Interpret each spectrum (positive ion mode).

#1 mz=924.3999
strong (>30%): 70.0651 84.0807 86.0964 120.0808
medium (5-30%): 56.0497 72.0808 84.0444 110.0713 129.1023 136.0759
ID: Low-mass fragments fit 136.0759 C8H10NO+, 110.0713 C5H8N3+, 86.0964 C5H12N+, 84.0807 C5H10N+, 84.0444 C4H6NO+, 72.0808 C4H10N+, 70.0651 C4H8N+, 56.0497 C3H6N+. Often a marker: 136.0759 (tyrosine immonium), 110.0713 (histidine immonium), 86.0964 (leucine or isoleucine immonium); isomers are possible. Formula: undetermined. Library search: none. tR 5.2 min.

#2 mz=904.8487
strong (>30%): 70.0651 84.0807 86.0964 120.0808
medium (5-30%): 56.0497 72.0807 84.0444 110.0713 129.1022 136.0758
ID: Low-mass fragments fit 136.0758 C8H10NO+, 110.0713 C5H8N3+, 86.0964 C5H12N+, 84.0807 C5H10N+, 84.0444 C4H6NO+, 72.0807 C4H10N+, 70.0651 C4H8N+, 56.0497 C3H6N+. Often a marker: 136.0758 (tyrosine immonium), 110.0713 (histidine immonium), 86.0964 (leucine or isoleucine immonium); isomers are possible. Formula: undetermined. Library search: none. tR 5.2 min.

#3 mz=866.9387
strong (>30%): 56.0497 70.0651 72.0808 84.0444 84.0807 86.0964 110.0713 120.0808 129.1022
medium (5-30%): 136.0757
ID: Low-mass fragments fit 136.0757 C8H10NO+, 110.0713 C5H8N3+, 86.0964 C5H12N+, 84.0807 C5H10N+, 84.0444 C4H6NO+, 72.0808 C4H10N+, 70.0651 C4H8N+, 56.0497 C3H6N+. Often a marker: 136.0757 (tyrosine immonium), 110.0713 (histidine immonium), 86.0964 (leucine or isoleucine immonium); isomers are possible. Formula: undetermined. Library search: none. tR 5.2 min.

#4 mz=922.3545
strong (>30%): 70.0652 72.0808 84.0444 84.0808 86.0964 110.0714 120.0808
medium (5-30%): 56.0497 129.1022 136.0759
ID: Low-mass fragments fit 136.0759 C8H10NO+, 110.0714 C5H8N3+, 86.0964 C5H12N+, 84.0808 C5H10N+, 84.0444 C4H6NO+, 72.0808 C4H10N+, 70.0652 C4H8N+, 56.0497 C3H6N+. Often a marker: 136.0759 (tyrosine immonium), 110.0714 (histidine immonium), 86.0964 (leucine or isoleucine immonium); isomers are possible. Formula: undetermined. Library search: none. tR 5.2 min.

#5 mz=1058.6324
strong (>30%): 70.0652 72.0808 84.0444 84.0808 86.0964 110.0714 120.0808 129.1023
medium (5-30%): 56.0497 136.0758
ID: Low-mass fragments fit 136.0758 C8H10NO+, 110.0714 C5H8N3+, 86.0964 C5H12N+, 84.0808 C5H10N+, 84.0444 C4H6NO+, 72.0808 C4H10N+, 70.0652 C4H8N+, 56.0497 C3H6N+. Often a marker: 136.0758 (tyrosine immonium), 110.0714 (histidine immonium), 86.0964 (leucine or isoleucine immonium); isomers are possible. Formula: undetermined. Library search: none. tR 5.2 min.

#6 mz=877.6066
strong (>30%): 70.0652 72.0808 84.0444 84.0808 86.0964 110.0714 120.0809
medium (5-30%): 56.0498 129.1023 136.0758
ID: Low-mass fragments fit 136.0758 C8H10NO+, 110.0714 C5H8N3+, 86.0964 C5H12N+, 84.0808 C5H10N+, 84.0444 C4H6NO+, 72.0808 C4H10N+, 70.0652 C4H8N+, 56.0498 C3H6N+. Often a marker: 136.0758 (tyrosine immonium), 110.0714 (histidine immonium), 86.0964 (leucine or isoleucine immonium); isomers are possible. Formula: undetermined. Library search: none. tR 5.2 min.

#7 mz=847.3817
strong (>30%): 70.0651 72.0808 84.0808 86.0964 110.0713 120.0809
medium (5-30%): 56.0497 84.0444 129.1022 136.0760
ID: Low-mass fragments fit 136.0760 C8H10NO+, 110.0713 C5H8N3+, 86.0964 C5H12N+, 84.0808 C5H10N+, 84.0444 C4H6NO+, 72.0808 C4H10N+, 70.0651 C4H8N+, 56.0497 C3H6N+. Often a marker: 136.0760 (tyrosine immonium), 110.0713 (histidine immonium), 86.0964 (leucine or isoleucine immonium); isomers are possible. Formula: undetermined. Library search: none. tR 5.2 min.

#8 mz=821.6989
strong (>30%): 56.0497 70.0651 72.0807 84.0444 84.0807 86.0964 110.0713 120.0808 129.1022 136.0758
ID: Low-mass fragments fit 136.0758 C8H10NO+, 110.0713 C5H8N3+, 86.0964 C5H12N+, 84.0807 C5H10N+, 84.0444 C4H6NO+, 72.0807 C4H10N+, 70.0651 C4H8N+, 56.0497 C3H6N+. Often a marker: 136.0758 (tyrosine immonium), 110.0713 (histidine immonium), 86.0964 (leucine or isoleucine immonium); isomers are possible. Formula: undetermined. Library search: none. tR 5.2 min.

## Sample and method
Species: Mus musculus
MS platform: Q Exactive
Extract: 70% methanol
Material: liver
Data set: BAAT knockout mouse metabolome
